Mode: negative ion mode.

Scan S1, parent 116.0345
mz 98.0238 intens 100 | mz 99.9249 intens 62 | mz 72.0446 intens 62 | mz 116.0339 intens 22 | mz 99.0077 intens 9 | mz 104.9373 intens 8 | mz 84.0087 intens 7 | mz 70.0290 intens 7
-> Losses from the precursor: H2O to 98.0238, CO2 to 72.0446. Elutes at 1.0 min. CE 57.

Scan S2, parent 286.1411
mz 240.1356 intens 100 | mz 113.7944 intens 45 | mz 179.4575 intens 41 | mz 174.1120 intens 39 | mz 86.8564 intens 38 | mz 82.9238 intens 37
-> Losses from the precursor: CH2O2 to 240.1356. Ion formula C12H20N3O5-; adduct and structure open. This ion alone may not settle the call. Some main peaks are unassigned, so the spectrum may be mixed. Elutes at 0.9 min. CE 57.

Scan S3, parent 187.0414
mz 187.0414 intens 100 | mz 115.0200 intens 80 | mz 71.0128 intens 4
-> Formula candidates: C8H11O3S- (54% of fragment height). Elutes at 0.9 min. CE 57.

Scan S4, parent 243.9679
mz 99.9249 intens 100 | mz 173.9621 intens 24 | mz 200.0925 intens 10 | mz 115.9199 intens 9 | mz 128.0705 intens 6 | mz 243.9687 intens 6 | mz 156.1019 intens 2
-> Reads as inorganic or metal-containing ion. Elutes at 0.9 min. CE 57.

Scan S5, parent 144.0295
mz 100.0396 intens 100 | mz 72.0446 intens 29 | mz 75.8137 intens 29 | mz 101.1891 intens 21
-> Losses from the precursor: CO2 to 100.0396. Ion formula C5H6NO4-; adduct and structure open. Elutes at 1.0 min. CE 57.

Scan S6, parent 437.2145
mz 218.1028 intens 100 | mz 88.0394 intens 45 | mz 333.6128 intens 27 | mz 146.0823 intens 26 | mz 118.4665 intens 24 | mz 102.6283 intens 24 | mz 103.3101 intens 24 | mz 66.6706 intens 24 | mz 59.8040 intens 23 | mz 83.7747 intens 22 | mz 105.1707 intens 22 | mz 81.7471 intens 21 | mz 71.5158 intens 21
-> Main product ions: 218.1028 C9H16NO5-, 88.0394 C3H6NO2-. Ion formula C18H33N2O10-; adduct and structure open. Some main peaks are unassigned, so the spectrum may be mixed. Elutes at 1.0 min. CE 57.

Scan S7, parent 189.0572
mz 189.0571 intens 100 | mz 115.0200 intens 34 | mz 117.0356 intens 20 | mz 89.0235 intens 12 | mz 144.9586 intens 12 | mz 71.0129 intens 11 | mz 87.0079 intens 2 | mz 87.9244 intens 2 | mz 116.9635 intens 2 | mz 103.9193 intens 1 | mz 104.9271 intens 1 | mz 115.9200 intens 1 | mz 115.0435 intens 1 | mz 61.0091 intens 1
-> Formula candidates: C8H13O3S- (68% of fragment height). If right, neutral C8H14O3S, [M-H]-. Elutes at 0.9 min. CE 57.

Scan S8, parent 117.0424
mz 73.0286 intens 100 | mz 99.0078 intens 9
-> Ion formula probably C2H5N4O2-. This scan alone may not settle the call. The spectrum may be mixed. Elutes at 1.0 min. CE 57.
Candidates for C2H6N4O2 [M-H]-, with the chance of each: Biurea, NC(=O)NNC(N)=O, p=0.18; something else, p=0.82

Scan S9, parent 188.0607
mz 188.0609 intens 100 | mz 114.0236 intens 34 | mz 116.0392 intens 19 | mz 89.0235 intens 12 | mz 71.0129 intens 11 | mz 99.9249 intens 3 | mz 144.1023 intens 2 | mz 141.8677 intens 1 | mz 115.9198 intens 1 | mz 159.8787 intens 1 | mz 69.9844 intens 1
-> Unknown. Elutes at 0.9 min. CE 57.

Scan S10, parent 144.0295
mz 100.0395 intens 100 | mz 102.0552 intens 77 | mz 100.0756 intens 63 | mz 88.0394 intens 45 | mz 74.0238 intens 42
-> Losses from the precursor: CO2 to 100.0395. Peaks explained: 100.0395 C4H6NO2-, 88.0394 C3H6NO2-. Ion formula probably C5H6NO4-. The spectrum may be mixed. Elutes at 0.9 min. CE 57.
Candidates for C5H7NO4 [M-H]-, with the chance of each: 2-(oxaldehydoylamino)propanoic acid, CC(NC(=O)C=O)C(=O)O, p=0.49; something else, p=0.51

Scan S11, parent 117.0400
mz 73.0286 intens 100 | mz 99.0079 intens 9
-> Reads as multiply charged ion. This ion alone may not settle the call. The spectrum may be mixed. Elutes at 1.0 min. CE 57.

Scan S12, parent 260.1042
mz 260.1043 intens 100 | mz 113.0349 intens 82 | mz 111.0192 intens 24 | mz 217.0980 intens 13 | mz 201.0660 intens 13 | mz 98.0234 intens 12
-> Losses from the precursor: HNCO to 217.0980. C13H14N3O3-; most likely C13H15N3O3 as [M-H]-. No structure assigned. This scan alone may not settle the call. Elutes at 0.9 min. CE 57.

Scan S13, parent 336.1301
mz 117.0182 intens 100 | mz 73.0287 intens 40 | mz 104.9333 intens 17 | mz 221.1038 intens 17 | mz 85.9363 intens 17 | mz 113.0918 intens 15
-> Peaks explained: 117.0182 C4H5O4-, 73.0287 C3H5O2-. Ion formula probably C13H22NO9-. Elutes at 1.0 min. CE 57.

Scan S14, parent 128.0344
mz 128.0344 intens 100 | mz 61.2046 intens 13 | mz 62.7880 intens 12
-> Ion formula C5H6NO3-; adduct and structure open. This scan alone may not settle the call. Elutes at 1.0 min. CE 57.

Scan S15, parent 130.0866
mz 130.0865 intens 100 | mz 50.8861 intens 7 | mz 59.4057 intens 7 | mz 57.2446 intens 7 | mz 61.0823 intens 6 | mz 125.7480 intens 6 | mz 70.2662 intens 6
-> Ion formula probably C6H12NO2-. This scan alone may not settle the call. Elutes at 0.9 min. CE 57.

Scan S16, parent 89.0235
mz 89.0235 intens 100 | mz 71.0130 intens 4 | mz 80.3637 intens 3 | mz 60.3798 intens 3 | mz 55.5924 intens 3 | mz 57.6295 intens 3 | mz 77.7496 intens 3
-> Losses from the precursor: H2O to 71.0130. Ion formula C3H5O3-; adduct and structure open. This scan alone may not settle the call. Elutes at 1.0 min. CE 57.

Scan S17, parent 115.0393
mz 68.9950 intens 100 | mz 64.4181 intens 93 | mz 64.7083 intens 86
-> Ion formula C5H7O3-; adduct and structure open. This scan alone may not settle the call. Elutes at 0.9 min. CE 57.

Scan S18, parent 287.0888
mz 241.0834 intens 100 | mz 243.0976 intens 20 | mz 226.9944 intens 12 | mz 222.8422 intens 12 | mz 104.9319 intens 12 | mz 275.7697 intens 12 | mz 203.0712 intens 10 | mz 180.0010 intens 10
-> Losses from the precursor: CO2 to 243.0976, CH2O2 to 241.0834. Ion formula C11H15N2O7-; adduct and structure open. This scan alone may not settle the call. Elutes at 0.9 min. CE 57.

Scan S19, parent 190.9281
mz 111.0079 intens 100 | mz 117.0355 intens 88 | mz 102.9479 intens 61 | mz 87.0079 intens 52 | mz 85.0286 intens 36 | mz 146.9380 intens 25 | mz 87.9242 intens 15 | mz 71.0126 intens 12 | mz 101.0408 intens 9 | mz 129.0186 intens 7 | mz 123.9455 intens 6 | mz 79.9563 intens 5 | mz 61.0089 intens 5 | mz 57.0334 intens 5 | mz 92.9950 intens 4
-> Reads as inorganic or metal-containing ion. The spectrum may be mixed. Elutes at 0.9 min. CE 57.

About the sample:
Mass spectrometer: Thermo Q Exactive HF hybrid Orbitrap
Medium: Brain Heart Infusion
Material: bacterial growth medium
Run type: medium control
Treatment: Memantinehydrochloride
Dose: 20 µM
Title: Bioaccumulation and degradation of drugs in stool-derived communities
